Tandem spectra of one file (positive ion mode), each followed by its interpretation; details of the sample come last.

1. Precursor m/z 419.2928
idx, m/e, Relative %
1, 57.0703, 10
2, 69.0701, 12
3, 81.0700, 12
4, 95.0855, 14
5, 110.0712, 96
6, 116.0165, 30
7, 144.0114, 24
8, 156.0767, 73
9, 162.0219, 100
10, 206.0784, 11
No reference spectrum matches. No formula scored well. Small ions: 156.0767 C6H10N3O2+, 110.0712 C5H8N3+, 95.0855 C7H11+, 81.0700 C6H9+, 69.0701 C5H9+, 57.0703 C4H9+. Possible markers: 110.0712 (histidine immonium). It comes off at 295 s.

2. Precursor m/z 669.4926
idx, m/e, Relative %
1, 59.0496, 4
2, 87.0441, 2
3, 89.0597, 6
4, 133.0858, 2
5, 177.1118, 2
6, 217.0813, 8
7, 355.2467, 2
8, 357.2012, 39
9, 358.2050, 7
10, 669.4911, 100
Ion formula probably C36H70NaO9+. Another ion of the same compound would help confirm this. It comes off at 295 s.

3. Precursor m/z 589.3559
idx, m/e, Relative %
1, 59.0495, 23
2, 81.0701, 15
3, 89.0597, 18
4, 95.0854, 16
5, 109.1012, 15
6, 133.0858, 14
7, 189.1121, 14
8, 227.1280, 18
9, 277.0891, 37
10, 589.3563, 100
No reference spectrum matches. No formula scored well. Small ions: 133.0858 C6H13O3+, 109.1012 C8H13+, 95.0854 C7H11+, 89.0597 C4H9O2+, 81.0701 C6H9+, 59.0495 C3H7O+. Possible markers: 133.0858 (polyethylene glycol unit), 89.0597 (polyethylene glycol unit). It comes off at 298 s.

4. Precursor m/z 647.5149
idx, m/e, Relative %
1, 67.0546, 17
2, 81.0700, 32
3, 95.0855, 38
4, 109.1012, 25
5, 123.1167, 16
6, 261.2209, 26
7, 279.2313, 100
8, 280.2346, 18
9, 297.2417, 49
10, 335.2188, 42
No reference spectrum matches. No formula scored well. Small ions: 123.1167 C9H15+, 109.1012 C8H13+, 95.0855 C7H11+, 81.0700 C6H9+, 67.0546 C5H7+. It comes off at 296 s.

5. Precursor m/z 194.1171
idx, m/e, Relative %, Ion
1, 58.0656, 18, C3H8N+
2, 81.0700, 12, C6H9+
3, 93.0699, 9, C7H9+
4, 95.0491, 45, C6H7O+ loss of C5H9NO
5, 123.0804, 7, C8H11O+ loss of C3H5NO
6, 135.0440, 53, C8H7O2+ loss of C3H9N
7, 135.1169, 7, C10H15+ loss of CHNO2
8, 149.0598, 14, C9H9O2+ loss of C2H7N
9, 167.0703, 59, 
10, 194.1173, 100, precursor
Ion formula C11H16NO2+; adduct and structure open. (p = 0.97). It comes off at 293 s.

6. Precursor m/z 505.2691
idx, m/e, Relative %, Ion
1, 76.0217, 43, C2H6NS+
2, 81.0700, 23, C6H9+
3, 91.0542, 22, C7H7+
4, 93.0699, 22, C7H9+
5, 95.0854, 19, C7H11+
6, 116.0163, 26, C4H6NOS+
7, 119.0854, 24, C9H11+
8, 144.0117, 26, C5H6NO2S+
9, 162.0219, 100, C5H8NO3S+
10, 179.0485, 74, 
Ion formula probably C27H41N2O5S+. (p = 0.64). It comes off at 292 s.

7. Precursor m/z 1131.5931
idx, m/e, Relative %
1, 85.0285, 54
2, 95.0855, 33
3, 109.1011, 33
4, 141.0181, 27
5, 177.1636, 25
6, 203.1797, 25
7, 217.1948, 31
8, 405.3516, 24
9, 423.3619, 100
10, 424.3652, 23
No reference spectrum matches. No formula scored well. Small ions: 109.1011 C8H13+, 95.0855 C7H11+, 85.0285 C4H5O2+. It comes off at 293 s.

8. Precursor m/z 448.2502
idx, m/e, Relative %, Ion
1, 67.0546, 35, C5H7+
2, 79.0544, 40, C6H7+
3, 81.0700, 33, C6H9+
4, 91.0542, 45, C7H7+
5, 93.0698, 38, C7H9+
6, 105.0698, 33, C8H9+
7, 117.0698, 39, C9H9+
8, 119.0854, 35, C9H11+
9, 122.0269, 100, C3H8NO2S+
10, 131.0854, 36, C10H11+
Ion formula probably C25H38NO4S+. (p = 0.53). It comes off at 292 s.

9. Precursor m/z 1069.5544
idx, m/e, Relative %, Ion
1, 85.0285, 55, C4H5O2+
2, 95.0856, 33, C7H11+
3, 109.1013, 27, C8H13+
4, 127.0390, 26, C6H7O3+
5, 141.0182, 42, C6H5O4+
6, 145.0493, 29, C6H9O4+
7, 203.1792, 31, C15H23+
8, 217.1953, 23, C16H25+
9, 423.3622, 100, C30H47O+
10, 424.3647, 29, 
Likely Soyasaponin bg, CC1=C(O)C(=O)CC(OC2CC(C)(C)CC3C4=CCC5C6(C)CCC(OC7OC(C(=O)O)C(O)C(O)C7OC7OC(CO)C(O)C(O)C7OC7OC(C)C(O)C(O)C7O)C(C)(CO)C6CCC5(C)C4(C)CCC23C)O1 or a close isomer (C54H84O21, [M+H]+). (p = 0.88). It comes off at 299 s.
Chance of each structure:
- 0.21 Soyasaponin bg, CC1=C(O)C(=O)CC(OC2CC(C)(C)CC3C4=CCC5C6(C)CCC(OC7OC(C(=O)O)C(O)C(O)C7OC7OC(CO)C(O)C(O)C7OC7OC(C)C(O)C(O)C7O)C(C)(CO)C6CCC5(C)C4(C)CCC23C)O1 as [M+H]+
- 0.03 Primulic acid, CC1OC(OC2C(OC3CCC4(C)C(CCC5(C)C4CC=C4C6CC(C)(C)CCC6(CO)C(O)CC45C)C3(C)C)OC(C(=O)O)C(OC3OC(COC4OC(CO)C(O)C(O)C4O)C(O)C(O)C3O)C2O)C(O)C(O)C1O as [M+H-2H2O]+
- 0.76 other

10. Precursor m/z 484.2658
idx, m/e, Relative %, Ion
1, 57.0704, 10, C4H9+
2, 71.0858, 9, C5H11+
3, 88.0393, 63, C3H6NO2+
4, 95.0855, 11, C7H11+
5, 98.9841, 9, H4O4P+
6, 106.0498, 30, C3H8NO3+
7, 155.0103, 35, C3H8O5P+
8, 299.2573, 100, C18H35O3+
9, 300.2606, 21, 
10, 379.2243, 13, C18H36O6P+
A weak lead: LPS 15:0, C21H42NO9P, [M+H]+. (p = 0.60). It comes off at 297 s.

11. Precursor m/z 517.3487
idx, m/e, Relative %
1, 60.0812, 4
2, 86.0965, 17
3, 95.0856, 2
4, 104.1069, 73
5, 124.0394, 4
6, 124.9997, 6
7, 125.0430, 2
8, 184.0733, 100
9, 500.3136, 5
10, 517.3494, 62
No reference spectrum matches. No formula scored well. Small ions: 104.1069 C5H14NO+, 86.0965 C5H12N+. Possible markers: 104.1069 (choline). It comes off at 294 s.

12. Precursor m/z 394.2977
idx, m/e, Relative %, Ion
1, 60.0812, 20, C3H10N+
2, 67.0545, 6, C5H7+
3, 81.0700, 8, C6H9+
4, 85.0285, 100, C4H5O2+
5, 93.0698, 11, C7H9+
6, 95.0855, 8, C7H11+
7, 107.0855, 8, C8H11+
8, 121.1012, 7, C9H13+
9, 157.0496, 6, C7H9O4+
10, 394.3006, 50, 
Ion formula probably C23H40NO4+. (p = 0.78). It comes off at 293 s.

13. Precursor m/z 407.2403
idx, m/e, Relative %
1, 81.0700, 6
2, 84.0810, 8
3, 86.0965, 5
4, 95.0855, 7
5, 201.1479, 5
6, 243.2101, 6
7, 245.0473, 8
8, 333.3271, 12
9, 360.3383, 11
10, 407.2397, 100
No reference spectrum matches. No formula scored well. Small ions: 95.0855 C7H11+, 86.0965 C5H12N+, 84.0810 C5H10N+, 81.0700 C6H9+. Possible markers: 86.0965 (leucine or isoleucine immonium), 84.0810 (lysine or pipecolate immonium). It comes off at 298 s.

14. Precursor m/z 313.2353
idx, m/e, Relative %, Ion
1, 55.0183, 30, C3H3O+
2, 67.0546, 42, C5H7+
3, 81.0700, 47, C6H9+
4, 93.0698, 28, C7H9+
5, 95.0855, 40, C7H11+
6, 109.1012, 37, C8H13+
7, 121.1011, 41, C9H13+
8, 125.0960, 100, C8H13O+
9, 135.1167, 42, C10H15+
10, 277.2156, 72, C18H29O2+ loss of 2 H2O
A weak lead: FA 18:2;O2, C18H32O4, [M+H]+. (p = 0.85). It comes off at 294 s.

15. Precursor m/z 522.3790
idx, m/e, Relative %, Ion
1, 60.0812, 16, C3H10N+
2, 84.0809, 10, C5H10N+
3, 85.0285, 67, C4H5O2+
4, 95.0855, 6, C7H11+
5, 123.0440, 41, C7H7O2+
6, 126.0219, 15, 
7, 165.0910, 100, C10H13O2+
8, 166.0943, 9, 
9, 361.2740, 19, C23H37O3+
10, 522.3790, 44, precursor
C30H52NO6+; most likely C30H51NO6 as [M+H]+. No structure assigned. A better scan would help confirm this. (p = 0.77). It comes off at 296 s.
Chance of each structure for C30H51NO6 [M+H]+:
- 0.10 C[N+](C)(C)CC(CC(=O)[O-])OC(=O)CCCCCCCCCCCCCCCCc1cc(O)cc(O)c1 (in silico)
- 0.03 CC(CCCCCCCCCCCCCCc1cc(O)cc(O)c1)C(=O)OC(CC(=O)[O-])C[N+](C)(C)C (in silico)
- 0.87 other

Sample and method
Organism: Mus musculus
Instrument: Q Exactive
Study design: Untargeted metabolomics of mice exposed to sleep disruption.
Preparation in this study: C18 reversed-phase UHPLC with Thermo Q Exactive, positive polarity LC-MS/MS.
Strain: C57BL/6N
Treatment: sleep disruption (group not specified)
Method: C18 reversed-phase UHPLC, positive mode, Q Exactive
Project: ONR MouseStudy
